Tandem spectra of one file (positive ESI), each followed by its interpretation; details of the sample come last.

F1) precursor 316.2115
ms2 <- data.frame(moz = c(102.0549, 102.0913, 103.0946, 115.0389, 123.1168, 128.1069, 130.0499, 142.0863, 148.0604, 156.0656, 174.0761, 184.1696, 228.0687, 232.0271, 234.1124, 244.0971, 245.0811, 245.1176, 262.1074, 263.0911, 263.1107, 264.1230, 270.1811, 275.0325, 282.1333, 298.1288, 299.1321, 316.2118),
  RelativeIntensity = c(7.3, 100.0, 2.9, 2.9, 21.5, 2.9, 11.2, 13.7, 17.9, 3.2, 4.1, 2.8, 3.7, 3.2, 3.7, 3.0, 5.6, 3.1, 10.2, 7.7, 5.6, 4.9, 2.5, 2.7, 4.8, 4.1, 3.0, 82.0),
  label = c("C4H8NO2+", "C5H12NO+", NA, NA, "C9H15+ loss of C7H15NO5", NA, "C5H8NO3+ loss of C11H22O2", "C7H12NO2+ loss of C9H18O3", "C5H10NO4+ loss of C11H20O", NA, "C7H12NO4+ loss of C9H18O", NA, NA, NA, NA, NA, NA, NA, NA, NA, NA, NA, NA, NA, NA, NA, NA, "C16H30NO5+ (precursor)"))
Annotation: Tentative composition C16H30NO5+. Confidence 0.84. Eluted at 1.8 min.
Candidates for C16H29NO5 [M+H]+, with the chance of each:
  CC1(C)CC(OC(=O)CCCC(=O)O)CC(C)(C)N1CCO (in silico): 0.12
  other: 0.88

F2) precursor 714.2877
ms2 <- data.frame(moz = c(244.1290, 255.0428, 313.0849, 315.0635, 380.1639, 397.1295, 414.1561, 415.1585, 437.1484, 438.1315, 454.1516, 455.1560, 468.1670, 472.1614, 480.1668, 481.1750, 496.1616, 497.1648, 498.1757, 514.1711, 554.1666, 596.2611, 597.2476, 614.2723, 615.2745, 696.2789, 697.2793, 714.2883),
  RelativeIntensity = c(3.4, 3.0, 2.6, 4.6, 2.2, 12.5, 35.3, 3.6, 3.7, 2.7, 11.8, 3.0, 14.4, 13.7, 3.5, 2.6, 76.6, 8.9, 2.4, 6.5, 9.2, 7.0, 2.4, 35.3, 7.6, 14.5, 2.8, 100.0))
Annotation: Neutral losses: H2O to 696.2789. Candidate ion formulas, none certain: C35H44N3O13+ (score 0.18, explains 96%); C38H45NNaO11+ (score 0.18, explains 96%). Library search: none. Eluted at 2.3 min.

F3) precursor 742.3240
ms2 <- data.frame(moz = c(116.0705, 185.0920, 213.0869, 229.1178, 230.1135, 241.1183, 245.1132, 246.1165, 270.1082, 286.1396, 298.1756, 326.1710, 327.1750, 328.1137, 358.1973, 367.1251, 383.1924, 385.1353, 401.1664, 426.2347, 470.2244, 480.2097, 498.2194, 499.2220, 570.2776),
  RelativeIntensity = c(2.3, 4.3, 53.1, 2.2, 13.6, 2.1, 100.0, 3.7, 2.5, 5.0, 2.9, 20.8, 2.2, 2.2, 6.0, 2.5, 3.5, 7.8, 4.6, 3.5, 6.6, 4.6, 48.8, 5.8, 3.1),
  label = c(NA, "C8H13N2O3+", "C9H13N2O4+", NA, "C9H16N3O4+", NA, NA, NA, NA, NA, NA, NA, NA, NA, NA, NA, NA, NA, NA, NA, NA, NA, NA, NA, NA))
Annotation: Tentative composition C31H48N7O14+. This ion alone may not settle the call. Confidence 0.66. Eluted at 2.2 min.

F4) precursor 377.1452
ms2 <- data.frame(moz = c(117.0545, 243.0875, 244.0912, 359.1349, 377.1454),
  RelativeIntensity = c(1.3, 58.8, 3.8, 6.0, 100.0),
  label = c(NA, NA, NA, "C17H19N4O5+ loss of H2O", "C17H21N4O6+ (precursor)"))
Annotation: Likely Riboflavin, Cc1cc2nc3c(=O)[nH]c(=O)nc-3n(CC(O)C(O)C(O)CO)c2cc1C (C17H20N4O6, [M+H]+). Class: Pteridines and derivatives. Confidence 0.90. Eluted at 2.3 min.
Candidates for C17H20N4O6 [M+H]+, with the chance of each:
  Riboflavin, Cc1cc2nc3c(=O)[nH]c(=O)nc-3n(CC(O)C(O)C(O)CO)c2cc1C: 0.90
  other: 0.10

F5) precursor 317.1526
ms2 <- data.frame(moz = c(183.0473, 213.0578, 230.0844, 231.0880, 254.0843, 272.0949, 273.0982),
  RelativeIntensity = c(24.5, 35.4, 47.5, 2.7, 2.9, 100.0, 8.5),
  label = c("C9H11O2S+ loss of C5H14N2O2", "C10H13O3S+ loss of C4H12N2O", "C10H16NO3S+ loss of C4H9NO", NA, NA, "C12H18NO4S+ loss of C2H7N", NA))
Annotation: Tentative composition C14H25N2O4S+. Confidence 0.51. Eluted at 1.9 min.

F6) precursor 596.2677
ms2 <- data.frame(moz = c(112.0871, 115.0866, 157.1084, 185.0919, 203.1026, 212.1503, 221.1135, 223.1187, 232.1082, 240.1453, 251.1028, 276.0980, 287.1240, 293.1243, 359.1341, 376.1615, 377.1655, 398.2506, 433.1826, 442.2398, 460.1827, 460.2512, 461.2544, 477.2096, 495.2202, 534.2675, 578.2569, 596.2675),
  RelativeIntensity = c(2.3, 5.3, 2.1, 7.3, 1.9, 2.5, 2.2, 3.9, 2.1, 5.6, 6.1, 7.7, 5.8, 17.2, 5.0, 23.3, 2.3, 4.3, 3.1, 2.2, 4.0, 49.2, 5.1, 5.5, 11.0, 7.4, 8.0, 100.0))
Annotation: Neutral losses: H2O to 578.2569. Low-mass fragments fit 115.0866 C5H11N2O+. Candidate ion formulas, none certain: C24H42N3O14+ (score 0.19, explains 93%). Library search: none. Eluted at 1.7 min.

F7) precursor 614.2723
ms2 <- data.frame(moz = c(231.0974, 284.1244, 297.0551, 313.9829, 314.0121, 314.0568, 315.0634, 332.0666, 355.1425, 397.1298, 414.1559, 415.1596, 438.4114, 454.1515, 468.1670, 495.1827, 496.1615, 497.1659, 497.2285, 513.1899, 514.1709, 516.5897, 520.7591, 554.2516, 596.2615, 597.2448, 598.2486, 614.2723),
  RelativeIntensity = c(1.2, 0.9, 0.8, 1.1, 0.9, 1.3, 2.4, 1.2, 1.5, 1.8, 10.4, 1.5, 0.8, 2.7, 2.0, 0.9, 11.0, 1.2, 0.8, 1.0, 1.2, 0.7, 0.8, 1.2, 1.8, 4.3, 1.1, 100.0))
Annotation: Neutral losses: NH3 to 597.2448, H2O to 596.2615, C2H4O2 to 554.2516. Candidate ion formulas, none certain: C31H40N3O10+ (score 0.18, explains 93%). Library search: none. Eluted at 1.5 min.

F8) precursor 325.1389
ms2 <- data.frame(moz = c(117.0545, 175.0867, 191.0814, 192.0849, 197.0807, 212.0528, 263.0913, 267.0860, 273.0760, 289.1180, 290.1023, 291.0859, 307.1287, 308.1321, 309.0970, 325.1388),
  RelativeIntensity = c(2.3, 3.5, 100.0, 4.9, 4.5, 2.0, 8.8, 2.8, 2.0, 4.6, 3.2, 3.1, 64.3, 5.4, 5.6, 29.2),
  label = c(NA, NA, "C10H11N2O2+ loss of C5H10O4", NA, "C10H13O4+ loss of C5H8N2O2", NA, "C14H15O5+ loss of CH6N2O", NA, NA, "C15H17N2O4+ loss of 2 H2O", NA, NA, "C15H19N2O5+ loss of H2O", NA, NA, "C15H21N2O6+ (precursor)"))
Annotation: Tentatively Quinoxalinedione + 2Methyl +, Cc1cc2[nH]c(=O)c(=O)n(CC(O)C(O)C(O)CO)c2cc1C (C15H20N2O6, [M+H]+). Class: Diazanaphthalenes. Confidence 0.55. Eluted at 2.2 min.
Candidates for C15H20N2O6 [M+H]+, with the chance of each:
  Quinoxalinedione + 2Methyl +, Cc1cc2[nH]c(=O)c(=O)n(CC(O)C(O)C(O)CO)c2cc1C: 0.55
  CC1NC(=O)c2ccccc2N(CC(O)C(O)C(O)CO)C1=O: 0.04
  Cc1cc2[nH]c(=O)c(=O)[nH]c2c(CC(O)C(O)C(O)CO)c1C: 0.04
  other: 0.37

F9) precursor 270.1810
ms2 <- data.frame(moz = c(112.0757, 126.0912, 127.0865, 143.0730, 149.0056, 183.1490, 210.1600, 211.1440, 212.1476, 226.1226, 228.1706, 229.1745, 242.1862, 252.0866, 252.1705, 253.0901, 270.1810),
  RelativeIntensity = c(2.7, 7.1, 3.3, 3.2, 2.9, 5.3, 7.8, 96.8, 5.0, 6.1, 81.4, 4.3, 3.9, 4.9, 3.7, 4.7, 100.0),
  label = c(NA, "C7H12NO+ loss of C6H12N2O2", NA, NA, NA, "C10H19N2O+ loss of C3H5NO2", "C11H20N3O+ loss of C2H4O2", "C11H19N2O2+ loss of C2H5NO", NA, NA, "C11H22N3O2+ loss of C2H2O", NA, NA, NA, NA, NA, "C13H24N3O3+ (precursor)"))
Annotation: C13H24N3O3+; most likely C13H23N3O3 as [M+H]+. No structure assigned. Confidence 0.86. Eluted at 1.7 min.
Candidates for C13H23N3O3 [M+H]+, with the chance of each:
  CC(=O)NCCCCC1NC(=O)C(C(C)C)NC1=O (in silico): 0.16
  other: 0.84

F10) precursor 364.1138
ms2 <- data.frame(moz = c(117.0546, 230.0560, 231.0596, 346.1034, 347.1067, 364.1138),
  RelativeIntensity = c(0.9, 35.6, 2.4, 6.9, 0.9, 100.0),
  label = c(NA, "C11H8N3O3+ from *n1c2nc(=O)[nH]c(=O)c-2cc2ccc(O)cc21", NA, "C16H16N3O6+ loss of H2O", NA, "C16H18N3O7+ (precursor)"))
Annotation: Likely 7,8-Didemethyl-8-hydroxy-5-deazariboflavin, O=c1nc2n(CC(O)C(O)C(O)CO)c3cc(O)ccc3cc-2c(=O)[nH]1 (C16H17N3O7, [M+H]+). Confidence 0.81. Eluted at 1.8 min.
Candidates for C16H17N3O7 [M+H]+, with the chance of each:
  7,8-Didemethyl-8-hydroxy-5-deazariboflavin, O=c1nc2n(CC(O)C(O)C(O)CO)c3cc(O)ccc3cc-2c(=O)[nH]1: 0.81
  other: 0.19

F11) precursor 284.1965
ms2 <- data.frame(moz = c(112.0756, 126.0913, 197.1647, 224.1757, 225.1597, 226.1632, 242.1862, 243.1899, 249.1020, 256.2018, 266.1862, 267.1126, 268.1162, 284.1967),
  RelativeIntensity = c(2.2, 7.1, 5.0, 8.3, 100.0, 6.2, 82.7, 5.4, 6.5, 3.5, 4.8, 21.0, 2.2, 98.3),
  label = c(NA, "C7H12NO+ loss of C7H14N2O2", "C11H21N2O+ loss of C3H5NO2", "C12H22N3O+ loss of C2H4O2", "C12H21N2O2+ loss of C2H5NO", NA, "C12H24N3O2+ loss of C2H2O", NA, NA, NA, "C14H24N3O2+ loss of H2O", NA, NA, "C14H26N3O3+ (precursor)"))
Annotation: C14H26N3O3+; most likely C14H25N3O3 as [M+H]+. No structure assigned. Confidence 0.72. Eluted at 2.3 min.
Candidates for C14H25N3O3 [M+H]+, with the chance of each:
  CC(=O)NCCCCC1NC(=O)C(CC(C)C)NC1=O (in silico): 0.13
  other: 0.87

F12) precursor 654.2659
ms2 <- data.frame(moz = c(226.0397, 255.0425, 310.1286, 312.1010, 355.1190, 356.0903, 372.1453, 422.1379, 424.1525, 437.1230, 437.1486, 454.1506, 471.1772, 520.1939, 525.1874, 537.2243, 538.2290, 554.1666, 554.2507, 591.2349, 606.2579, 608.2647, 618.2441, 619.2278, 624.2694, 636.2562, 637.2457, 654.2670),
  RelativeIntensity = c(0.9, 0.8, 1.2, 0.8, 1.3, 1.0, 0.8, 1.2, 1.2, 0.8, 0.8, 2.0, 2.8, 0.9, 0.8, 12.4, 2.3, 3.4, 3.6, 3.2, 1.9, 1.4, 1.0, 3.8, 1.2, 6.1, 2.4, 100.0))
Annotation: Neutral losses: H2O to 636.2562, H2O + NH3 to 619.2278. Candidate ion formulas, none certain: C33H40N3O11+ (score 0.15, explains 91%). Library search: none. Eluted at 2.3 min.

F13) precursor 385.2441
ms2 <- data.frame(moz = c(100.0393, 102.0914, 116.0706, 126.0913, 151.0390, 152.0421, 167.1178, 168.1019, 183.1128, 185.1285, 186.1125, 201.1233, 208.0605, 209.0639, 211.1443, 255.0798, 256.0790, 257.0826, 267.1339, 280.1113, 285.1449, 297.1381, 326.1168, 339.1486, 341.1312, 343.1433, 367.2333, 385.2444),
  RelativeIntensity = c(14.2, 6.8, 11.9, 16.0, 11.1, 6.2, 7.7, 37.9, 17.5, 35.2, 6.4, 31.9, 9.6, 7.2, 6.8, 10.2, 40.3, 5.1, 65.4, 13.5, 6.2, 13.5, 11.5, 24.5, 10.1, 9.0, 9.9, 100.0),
  label = c("C4H6NO2+", "C5H12NO+", "C5H10NO2+", "C7H12NO+", "C8H7O3+", NA, "C9H15N2O+", "C9H14NO2+", "C9H15N2O2+", "C9H17N2O2+", "C9H16NO3+ loss of C9H17N3O2", "C9H17N2O3+ loss of C9H16N2O2", "C10H10NO4+ loss of C8H23N3O", NA, "C11H19N2O2+ loss of C7H14N2O3", NA, NA, NA, "C13H19N2O4+ loss of C5H14N2O", NA, "C13H21N2O5+ loss of C5H12N2", NA, NA, NA, NA, NA, "C18H31N4O4+ loss of H2O", "C18H33N4O5+ (precursor)"))
Annotation: Tentative composition C18H33N4O5+. Confidence 0.60. Eluted at 2.2 min.

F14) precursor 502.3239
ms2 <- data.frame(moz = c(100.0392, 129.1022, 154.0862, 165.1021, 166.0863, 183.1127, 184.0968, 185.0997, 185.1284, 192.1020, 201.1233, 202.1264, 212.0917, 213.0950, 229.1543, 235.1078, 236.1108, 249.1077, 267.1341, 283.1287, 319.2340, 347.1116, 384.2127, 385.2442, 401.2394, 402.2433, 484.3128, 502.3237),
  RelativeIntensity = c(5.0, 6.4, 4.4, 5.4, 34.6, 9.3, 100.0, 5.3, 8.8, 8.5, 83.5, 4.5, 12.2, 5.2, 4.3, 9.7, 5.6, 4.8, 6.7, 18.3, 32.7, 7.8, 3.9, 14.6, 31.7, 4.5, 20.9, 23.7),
  label = c("C4H6NO2+", "C6H13N2O+", "C8H12NO2+", "C9H13N2O+", "C9H12NO2+", "C9H15N2O2+", "C9H14NO3+", NA, "C9H17N2O2+", "C11H14NO2+", "C9H17N2O3+", NA, "C10H14NO4+", NA, "C11H21N2O3+", "C12H15N2O3+", NA, "C9H17N2O6+", "C13H19N2O4+", "C13H19N2O5+", "C14H31N4O4+ loss of C9H13NO3", NA, NA, "C18H33N4O5+ loss of C5H11NO2", "C18H33N4O6+ loss of C5H11NO", NA, "C23H42N5O6+ loss of H2O", "C23H44N5O7+ (precursor)"))
Annotation: Tentatively NCCCCCN(O)C(=O)CCC(=O)NCCCCCN(O)C(=O)CCC(=O)NCCCCC=O (C23H43N5O7, [M+H]+). Class: Fatty Acyls. Confidence 0.69. Eluted at 2.1 min.
Candidates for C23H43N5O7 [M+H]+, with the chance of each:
  NCCCCCN(O)C(=O)CCC(=O)NCCCCCN(O)C(=O)CCC(=O)NCCCCC=O: 0.69
  other: 0.31

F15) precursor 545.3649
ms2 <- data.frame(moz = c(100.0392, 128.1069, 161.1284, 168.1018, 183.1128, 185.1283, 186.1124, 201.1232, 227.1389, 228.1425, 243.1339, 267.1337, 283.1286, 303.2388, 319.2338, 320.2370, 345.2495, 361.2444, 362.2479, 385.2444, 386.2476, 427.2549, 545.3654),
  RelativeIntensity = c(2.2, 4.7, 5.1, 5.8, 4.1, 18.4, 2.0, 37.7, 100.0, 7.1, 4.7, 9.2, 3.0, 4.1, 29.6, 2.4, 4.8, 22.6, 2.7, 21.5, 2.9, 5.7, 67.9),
  label = c(NA, "C7H14NO+", "C7H17N2O2+", "C9H14NO2+", "C9H15N2O2+", "C9H17N2O2+", NA, "C9H17N2O3+", "C11H19N2O3+", NA, NA, NA, NA, "C14H31N4O3+", "C14H31N4O4+", NA, "C16H33N4O4+", "C16H33N4O5+ loss of C9H16N2O2", NA, "C18H33N4O5+ loss of C7H16N2O2", NA, "C20H35N4O6+ loss of C5H14N2O", "C25H49N6O7+ (precursor)"))
Annotation: Tentatively CC(=O)N(O)CCCCCNC(=O)CCC(=O)NCCCCCNC(=O)CCC(=O)N(O)CCCCCN or a related isomer (C25H48N6O7, [M+H]+). Confidence 0.52. Eluted at 2.1 min.
Candidates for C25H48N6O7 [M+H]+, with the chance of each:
  CC(=O)N(O)CCCCCNC(=O)CCC(=O)N(O)CCCCCNC(=O)CCC(=O)NCCCCCN: 0.15
  CC(=O)NCCCCCNC(=O)CCC(=O)N(O)CCCCCNC(=O)CCC(=O)N(O)CCCCCN: 0.08
  CC(=O)N(O)CCCCCNC(=O)CCC(=O)NCCCCCNC(=O)CCC(=O)N(O)CCCCCN: 0.05
  other: 0.72

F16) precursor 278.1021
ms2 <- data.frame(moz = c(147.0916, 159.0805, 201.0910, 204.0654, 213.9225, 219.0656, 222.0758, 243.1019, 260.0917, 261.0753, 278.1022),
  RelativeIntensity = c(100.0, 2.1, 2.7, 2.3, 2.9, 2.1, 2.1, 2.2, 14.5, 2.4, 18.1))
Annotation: Ion formula C14H16NO5+; adduct and structure open. This scan alone may not settle the call. Much of the strong signal is not assigned to this ion. Eluted at 1.9 min.

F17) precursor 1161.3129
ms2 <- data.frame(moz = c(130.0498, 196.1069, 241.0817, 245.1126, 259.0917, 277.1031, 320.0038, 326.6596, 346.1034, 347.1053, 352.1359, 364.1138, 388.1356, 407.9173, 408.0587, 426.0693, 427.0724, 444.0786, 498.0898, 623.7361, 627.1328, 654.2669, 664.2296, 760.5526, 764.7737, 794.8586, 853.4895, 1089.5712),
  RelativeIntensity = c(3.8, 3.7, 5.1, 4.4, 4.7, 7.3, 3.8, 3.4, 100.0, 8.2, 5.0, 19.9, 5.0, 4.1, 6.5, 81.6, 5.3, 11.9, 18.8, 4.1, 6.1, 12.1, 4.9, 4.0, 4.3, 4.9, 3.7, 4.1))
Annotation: Tentatively CC(OP(=O)(O)OCC(O)C(O)C(O)Cn1c2cc(=O)ccc-2cc2c(=O)[nH]c(O)nc21)C(=O)NC(CCC(=O)NC(CCC(=O)NC(CCC(=O)NC(CCC(=O)NC(CCC(=O)O)C(=O)O)C(=O)O)C(=O)O)C(=O)O)C(=O)O (C44H57N8O27P, [M+H]+). Class: Carboxylic acids and derivatives. Confidence 0.50. Eluted at 2.1 min.
Candidates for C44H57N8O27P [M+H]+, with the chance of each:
  CC(OP(=O)(O)OCC(O)C(O)C(O)Cn1c2cc(=O)ccc-2cc2c(=O)[nH]c(O)nc21)C(=O)NC(CCC(=O)NC(CCC(=O)NC(CCC(=O)NC(CCC(=O)NC(CCC(=O)O)C(=O)O)C(=O)O)C(=O)O)C(=O)O)C(=O)O: 0.50
  other: 0.50

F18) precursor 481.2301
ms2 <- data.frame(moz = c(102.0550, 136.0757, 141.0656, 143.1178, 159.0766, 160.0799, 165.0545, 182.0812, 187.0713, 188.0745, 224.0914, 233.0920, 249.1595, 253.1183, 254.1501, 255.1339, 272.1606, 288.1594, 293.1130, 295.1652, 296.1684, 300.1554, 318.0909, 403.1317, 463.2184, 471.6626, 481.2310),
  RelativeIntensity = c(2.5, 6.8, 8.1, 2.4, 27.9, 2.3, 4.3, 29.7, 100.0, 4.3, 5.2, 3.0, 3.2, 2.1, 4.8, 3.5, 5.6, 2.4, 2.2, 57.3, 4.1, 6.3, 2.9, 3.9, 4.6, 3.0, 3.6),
  label = c(NA, "C8H10NO+", "C6H9N2O2+", NA, "C6H11N2O3+", NA, "C9H9O3+", "C9H12NO3+", "C7H11N2O4+", NA, "C11H14NO4+", NA, NA, NA, "C12H20N3O3+", NA, "C12H22N3O4+", NA, NA, "C15H23N2O4+ loss of C7H10N2O4", NA, "C13H22N3O5+ loss of C9H11NO3", NA, NA, "C22H31N4O7+ loss of H2O", NA, "C22H33N4O8+ (precursor)"))
Annotation: Tentative composition C22H33N4O8+. Confidence 0.63. Eluted at 2.2 min.

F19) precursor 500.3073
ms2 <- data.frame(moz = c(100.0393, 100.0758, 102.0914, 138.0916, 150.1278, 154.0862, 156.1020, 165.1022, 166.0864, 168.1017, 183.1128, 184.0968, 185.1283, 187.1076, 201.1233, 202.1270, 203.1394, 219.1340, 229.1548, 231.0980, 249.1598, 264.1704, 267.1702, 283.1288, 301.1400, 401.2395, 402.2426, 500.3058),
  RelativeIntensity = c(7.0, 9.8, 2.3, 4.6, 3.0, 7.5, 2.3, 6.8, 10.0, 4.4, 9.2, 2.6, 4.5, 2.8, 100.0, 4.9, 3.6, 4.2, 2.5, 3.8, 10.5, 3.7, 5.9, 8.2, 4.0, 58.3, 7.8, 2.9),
  label = c("C4H6NO2+", "C5H10NO+", NA, "C8H12NO+", NA, "C8H12NO2+", NA, "C9H13N2O+", "C9H12NO2+", "C9H14NO2+", "C9H15N2O2+", NA, "C9H17N2O2+", NA, "C9H17N2O3+", NA, NA, "C9H19N2O4+", NA, NA, "C14H21N2O2+", NA, "C14H23N2O3+", "C13H19N2O5+", "C13H21N2O6+ loss of C10H21N3O", "C18H33N4O6+ loss of C5H9NO", NA, "C23H42N5O7+ (precursor)"))
Annotation: C23H42N5O7+; most likely C23H41N5O7 as [M+H]+. No structure assigned. Class: Macrolactams. Confidence 0.84. Eluted at 2.3 min.

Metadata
Organism or sample type: Streptomyces sp.
Mass spectrometer: Q Exactive
Preparation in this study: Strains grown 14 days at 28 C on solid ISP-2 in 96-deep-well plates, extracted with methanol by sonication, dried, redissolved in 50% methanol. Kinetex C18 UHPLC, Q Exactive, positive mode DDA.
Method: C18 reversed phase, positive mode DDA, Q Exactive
Time: 14 days
Material: culture extract
Medium: ISP-2 agar
Extract: methanol
Data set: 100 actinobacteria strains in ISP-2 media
